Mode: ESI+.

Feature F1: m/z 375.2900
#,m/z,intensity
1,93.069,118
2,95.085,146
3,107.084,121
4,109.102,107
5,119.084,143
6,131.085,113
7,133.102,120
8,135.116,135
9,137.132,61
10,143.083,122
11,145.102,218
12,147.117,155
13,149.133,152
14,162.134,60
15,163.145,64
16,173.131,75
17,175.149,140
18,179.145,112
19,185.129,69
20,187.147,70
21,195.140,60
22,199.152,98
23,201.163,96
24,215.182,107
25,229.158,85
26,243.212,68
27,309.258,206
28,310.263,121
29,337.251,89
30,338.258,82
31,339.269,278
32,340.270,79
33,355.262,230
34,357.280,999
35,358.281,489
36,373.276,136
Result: Composition C24H39O3+; not identified further. Eluted at 3.9 min.

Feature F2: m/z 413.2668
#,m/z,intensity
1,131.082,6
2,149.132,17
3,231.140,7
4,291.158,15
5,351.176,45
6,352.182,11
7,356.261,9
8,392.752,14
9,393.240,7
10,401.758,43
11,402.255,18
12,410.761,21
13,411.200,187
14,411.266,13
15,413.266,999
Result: Best ion formula, uncertain: C24H38NaO4+. A better scan would help confirm this. Eluted at 4.0 min.

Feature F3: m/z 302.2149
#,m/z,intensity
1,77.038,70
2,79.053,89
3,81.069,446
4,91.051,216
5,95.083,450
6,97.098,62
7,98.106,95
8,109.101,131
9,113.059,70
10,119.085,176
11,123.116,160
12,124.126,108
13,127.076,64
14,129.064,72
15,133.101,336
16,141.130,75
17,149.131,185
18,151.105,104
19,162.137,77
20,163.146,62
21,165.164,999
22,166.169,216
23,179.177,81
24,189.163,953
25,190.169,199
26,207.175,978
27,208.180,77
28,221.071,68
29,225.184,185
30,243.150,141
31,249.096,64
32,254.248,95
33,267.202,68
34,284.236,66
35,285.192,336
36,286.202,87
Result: Fragments with one fitting formula: 123.116 C9H15+, 109.101 C8H13+, 77.038 C6H5+. Eluted at 4.0 min.

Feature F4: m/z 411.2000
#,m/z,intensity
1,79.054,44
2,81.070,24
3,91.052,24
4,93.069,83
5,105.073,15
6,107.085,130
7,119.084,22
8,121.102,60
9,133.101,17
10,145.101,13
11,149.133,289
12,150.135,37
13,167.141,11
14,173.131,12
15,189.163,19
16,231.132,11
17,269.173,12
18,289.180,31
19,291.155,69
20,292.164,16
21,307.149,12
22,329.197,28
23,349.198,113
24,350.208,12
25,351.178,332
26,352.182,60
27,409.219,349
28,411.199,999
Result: Ion C19H32NaO8+, likely [M+Na]+ of C19H32O8; structure open. Class: Carboxylic acids and derivatives. Eluted at 4.1 min.
Fragment ions: 79.054 = C6H7+; 81.070 = C6H9+; 93.069 = C7H9+; 107.085 = C8H11+; 119.084 = C9H11+; 121.102 = C9H13+; 133.101 = C10H13+; 149.133 = C11H17+; 189.163 = C14H21+; 291.155 = C15H24NaO4+; 349.198 = C18H30NaO5+ loss of CH2O3; 351.178 = C17H28NaO6+ loss of C2H4O2; 411.199 = C19H32NaO8+ (precursor)

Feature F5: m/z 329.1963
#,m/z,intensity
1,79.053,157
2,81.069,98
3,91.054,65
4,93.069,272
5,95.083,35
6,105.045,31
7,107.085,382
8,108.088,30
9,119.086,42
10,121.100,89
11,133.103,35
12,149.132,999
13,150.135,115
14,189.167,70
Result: Ion C17H29O6+, likely [M+H]+ of C17H28O6; structure open. Class: Carboxylic acids and derivatives. Eluted at 4.1 min.
Fragment ions: 79.053 = C6H7+; 81.069 = C6H9+; 91.054 = C7H7+; 93.069 = C7H9+; 107.085 = C8H11+; 119.086 = C9H11+; 121.100 = C9H13+; 149.132 = C11H17+

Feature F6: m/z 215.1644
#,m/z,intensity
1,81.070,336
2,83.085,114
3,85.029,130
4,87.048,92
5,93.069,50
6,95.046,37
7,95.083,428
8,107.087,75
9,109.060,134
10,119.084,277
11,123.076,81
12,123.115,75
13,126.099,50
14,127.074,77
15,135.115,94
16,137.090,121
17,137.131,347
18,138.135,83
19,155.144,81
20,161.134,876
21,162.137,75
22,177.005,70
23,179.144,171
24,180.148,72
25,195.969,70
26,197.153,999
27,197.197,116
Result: Precursor loses H2O to 197.153. Fragments with one fitting formula: 83.085 C6H11+, 81.070 C6H9+. Eluted at 4.1 min.

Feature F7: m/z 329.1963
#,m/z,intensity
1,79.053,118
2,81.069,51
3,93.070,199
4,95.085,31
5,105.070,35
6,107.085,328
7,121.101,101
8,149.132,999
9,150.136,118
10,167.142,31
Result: Ion C17H29O6+, likely [M+H]+ of C17H28O6; structure open. Class: Carboxylic acids and derivatives. Eluted at 4.1 min.
Fragment ions: 79.053 = C6H7+; 81.069 = C6H9+; 93.070 = C7H9+; 107.085 = C8H11+; 121.101 = C9H13+; 149.132 = C11H17+

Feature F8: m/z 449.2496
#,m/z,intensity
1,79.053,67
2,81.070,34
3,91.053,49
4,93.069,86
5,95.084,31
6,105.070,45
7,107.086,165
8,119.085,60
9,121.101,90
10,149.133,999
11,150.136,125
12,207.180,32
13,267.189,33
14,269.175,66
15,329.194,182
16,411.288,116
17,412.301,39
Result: Fragments with one fitting formula: 121.101 C9H13+, 119.085 C9H11+. Eluted at 4.1 min.

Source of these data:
Source: Homo sapiens
Instrument: maXis
Material: feces (swab extract)
Extract: 90% ethanol
Method: RP C18 LC-MS/MS positive, maXis qTOF
Dataset: AMG 500 antibiotics 09222016
Accession: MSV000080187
